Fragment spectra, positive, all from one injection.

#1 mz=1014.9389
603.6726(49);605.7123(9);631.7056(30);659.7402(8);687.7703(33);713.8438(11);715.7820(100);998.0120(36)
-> Tentative composition C65H124NO6+. A better scan would help confirm this. Retention time: 73.6 min.

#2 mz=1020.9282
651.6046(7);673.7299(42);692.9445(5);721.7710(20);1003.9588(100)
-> Tentative composition C67H122NO5+. A better scan would help confirm this. Retention time: 73.4 min.

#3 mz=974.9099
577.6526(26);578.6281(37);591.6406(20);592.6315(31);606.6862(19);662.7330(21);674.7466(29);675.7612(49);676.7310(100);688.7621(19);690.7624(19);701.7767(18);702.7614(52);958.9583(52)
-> Tentative composition C62H120NO6+. Likely class: Glycerolipids. Confidence 0.79. Retention time: 73.4 min.
Assigned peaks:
591.6406: C41H83O+
676.7310: C46H94NO+

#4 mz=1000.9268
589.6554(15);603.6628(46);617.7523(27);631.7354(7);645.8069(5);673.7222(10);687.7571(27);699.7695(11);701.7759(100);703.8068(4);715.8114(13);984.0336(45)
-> Tentative composition C64H122NO6+. A better scan would help confirm this. Retention time: 73.4 min.

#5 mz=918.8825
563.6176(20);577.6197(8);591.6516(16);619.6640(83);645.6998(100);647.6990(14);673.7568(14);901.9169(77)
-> Tentative composition C59H116NO5+. A better scan would help confirm this. Retention time: 73.5 min.

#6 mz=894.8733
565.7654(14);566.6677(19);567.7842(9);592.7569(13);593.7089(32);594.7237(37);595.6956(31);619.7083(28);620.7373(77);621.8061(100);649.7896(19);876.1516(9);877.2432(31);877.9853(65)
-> Tentative composition C57H114NO5+. The selected precursor is its M+2 isotope peak. Retention time: 73.5 min.

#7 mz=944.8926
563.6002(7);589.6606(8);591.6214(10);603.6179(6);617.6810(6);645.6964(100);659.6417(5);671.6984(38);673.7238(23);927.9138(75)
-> Tentative composition C61H116NO5+. The selected precursor is its M+2 isotope peak. Retention time: 73.5 min.

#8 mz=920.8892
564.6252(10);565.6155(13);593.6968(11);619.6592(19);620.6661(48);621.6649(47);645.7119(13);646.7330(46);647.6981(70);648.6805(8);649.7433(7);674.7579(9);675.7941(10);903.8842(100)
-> Tentative composition C59H116NO5+. The selected precursor is its M+2 isotope peak. Retention time: 73.5 min.

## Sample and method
Sample origin: Homo sapiens
Instrument: LTQ Orbitrap Velos
Preparation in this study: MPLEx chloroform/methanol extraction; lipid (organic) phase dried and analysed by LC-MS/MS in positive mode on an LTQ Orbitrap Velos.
Sample metadata: treatment: MERS-CoV delta16 mutant infection; method: lipidomics, positive mode; material: Calu-3 2B4 cells; time: 3 hours
Title: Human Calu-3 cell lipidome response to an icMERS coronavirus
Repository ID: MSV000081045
